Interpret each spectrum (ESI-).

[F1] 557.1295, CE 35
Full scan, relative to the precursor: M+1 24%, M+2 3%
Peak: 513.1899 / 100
Best ion formula, uncertain: C27H25O13-. This scan alone may not settle the call. Some main peaks are unassigned, so the spectrum may be mixed. tR 3495 s.

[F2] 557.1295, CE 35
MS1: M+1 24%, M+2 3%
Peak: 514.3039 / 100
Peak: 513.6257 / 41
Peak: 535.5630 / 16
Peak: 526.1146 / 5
Best ion formula, uncertain: C27H25O13-. This scan alone may not settle the call. Some main peaks are unassigned, so the spectrum may be mixed. tR 3495 s.

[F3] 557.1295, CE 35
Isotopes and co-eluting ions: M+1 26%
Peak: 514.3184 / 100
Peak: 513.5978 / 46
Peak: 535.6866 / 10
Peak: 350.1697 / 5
Best ion formula, uncertain: C27H25O13-. This scan alone may not settle the call. Some main peaks are unassigned, so the spectrum may be mixed. tR 3497 s.

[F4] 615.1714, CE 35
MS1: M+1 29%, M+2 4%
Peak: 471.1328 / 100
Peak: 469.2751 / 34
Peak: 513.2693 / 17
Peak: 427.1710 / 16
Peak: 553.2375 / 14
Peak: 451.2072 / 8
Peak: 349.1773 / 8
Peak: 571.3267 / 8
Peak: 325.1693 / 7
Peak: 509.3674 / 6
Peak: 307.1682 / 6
The ion is C30H31O14-. This scan alone may not settle the call. tR 3497 s.

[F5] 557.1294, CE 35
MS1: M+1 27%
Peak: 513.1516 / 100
Best ion formula, uncertain: C27H25O13-. This scan alone may not settle the call. Some main peaks are unassigned, so the spectrum may be mixed. tR 3499 s.

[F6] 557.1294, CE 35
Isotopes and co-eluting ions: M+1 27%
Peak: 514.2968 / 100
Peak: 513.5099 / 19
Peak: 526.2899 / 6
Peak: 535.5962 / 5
Best ion formula, uncertain: C27H25O13-. This scan alone may not settle the call. Some main peaks are unassigned, so the spectrum may be mixed. tR 3499 s.

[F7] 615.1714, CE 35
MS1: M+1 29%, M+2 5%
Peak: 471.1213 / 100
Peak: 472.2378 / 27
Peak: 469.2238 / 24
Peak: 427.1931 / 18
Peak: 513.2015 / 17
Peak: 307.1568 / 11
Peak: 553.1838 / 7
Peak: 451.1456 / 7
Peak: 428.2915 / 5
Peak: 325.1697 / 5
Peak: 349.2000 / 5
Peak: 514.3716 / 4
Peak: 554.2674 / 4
The ion is C30H31O14-. This scan alone may not settle the call. Some main peaks are unassigned, so the spectrum may be mixed. tR 3501 s.

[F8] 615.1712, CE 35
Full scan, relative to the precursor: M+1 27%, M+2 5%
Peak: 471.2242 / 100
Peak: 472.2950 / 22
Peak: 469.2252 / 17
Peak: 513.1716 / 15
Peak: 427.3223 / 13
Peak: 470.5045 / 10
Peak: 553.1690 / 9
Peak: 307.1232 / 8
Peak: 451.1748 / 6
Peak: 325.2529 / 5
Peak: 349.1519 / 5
The ion is C30H31O14-. This scan alone may not settle the call. Some main peaks are unassigned, so the spectrum may be mixed. tR 3504 s.

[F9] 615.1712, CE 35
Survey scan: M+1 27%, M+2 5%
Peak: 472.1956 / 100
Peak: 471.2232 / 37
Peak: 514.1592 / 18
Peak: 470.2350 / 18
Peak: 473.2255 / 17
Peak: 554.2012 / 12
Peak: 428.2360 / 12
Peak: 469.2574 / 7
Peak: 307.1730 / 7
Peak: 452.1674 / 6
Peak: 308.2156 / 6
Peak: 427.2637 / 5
The ion is C30H31O14-. This scan alone may not settle the call. Some main peaks are unassigned, so the spectrum may be mixed. tR 3505 s.

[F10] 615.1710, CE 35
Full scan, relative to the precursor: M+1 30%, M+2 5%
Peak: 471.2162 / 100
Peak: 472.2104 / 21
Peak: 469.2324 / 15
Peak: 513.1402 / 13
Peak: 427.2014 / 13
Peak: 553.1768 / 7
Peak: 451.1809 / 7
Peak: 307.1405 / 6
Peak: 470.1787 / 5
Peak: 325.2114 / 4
The ion is C30H31O14-. This scan alone may not settle the call. Some main peaks are unassigned, so the spectrum may be mixed. tR 3506 s.

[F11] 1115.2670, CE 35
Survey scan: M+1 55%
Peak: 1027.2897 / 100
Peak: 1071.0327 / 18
Best ion formula, uncertain: C54H51O26-. Another ion of the same compound would help confirm this. (p = 0.71). tR 3506 s.

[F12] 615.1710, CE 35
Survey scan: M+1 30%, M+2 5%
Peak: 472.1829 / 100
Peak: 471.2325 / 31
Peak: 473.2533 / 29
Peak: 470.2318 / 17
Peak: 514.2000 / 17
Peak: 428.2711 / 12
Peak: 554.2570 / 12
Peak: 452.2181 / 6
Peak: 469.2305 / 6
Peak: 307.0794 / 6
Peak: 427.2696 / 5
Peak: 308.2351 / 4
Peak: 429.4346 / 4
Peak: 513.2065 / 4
The ion is C30H31O14-. This scan alone may not settle the call. Some main peaks are unassigned, so the spectrum may be mixed. tR 3507 s.

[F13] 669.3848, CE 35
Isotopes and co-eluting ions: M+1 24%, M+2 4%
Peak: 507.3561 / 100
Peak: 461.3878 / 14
Best ion formula, uncertain: C35H57O12-. (p = 0.58). tR 3509 s.
Chance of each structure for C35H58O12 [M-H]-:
  Pentamycin, CCCCCC(O)C1C(=O)OC(C)C(O)C=CC=CC=CC=CC=C(C)C(O)C(O)C(O)CC(O)CC(O)CC(O)CC(O)CC1O 0.30
  not listed 0.70

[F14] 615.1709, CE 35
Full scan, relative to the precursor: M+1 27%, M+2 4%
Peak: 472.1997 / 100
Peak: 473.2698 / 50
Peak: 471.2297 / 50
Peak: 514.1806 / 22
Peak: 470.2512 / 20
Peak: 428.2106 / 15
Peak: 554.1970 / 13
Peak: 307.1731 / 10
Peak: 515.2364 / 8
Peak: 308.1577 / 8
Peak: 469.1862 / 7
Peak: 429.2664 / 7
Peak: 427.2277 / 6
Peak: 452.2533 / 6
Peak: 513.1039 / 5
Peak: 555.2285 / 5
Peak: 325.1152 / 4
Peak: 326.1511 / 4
The ion is C30H31O14-. This scan alone may not settle the call. Some main peaks are unassigned, so the spectrum may be mixed. tR 3509 s.

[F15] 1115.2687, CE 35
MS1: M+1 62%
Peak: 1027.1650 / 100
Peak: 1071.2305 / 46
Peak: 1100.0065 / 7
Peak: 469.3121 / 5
Best ion formula, uncertain: C54H51O26-. Another ion of the same compound would help confirm this. Some main peaks are unassigned, so the spectrum may be mixed. tR 3509 s.

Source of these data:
Listed for the study as a whole: Petroselinum crispum, blank sample
MS platform: LTQ-FT (Thermo Fisher Scientific)
Sample: tissue: shoot; organism: Petroselinum crispum; treatment: cultivation shelf grown; cultivar: Paramount
Project: LC-MS analysis of parsley
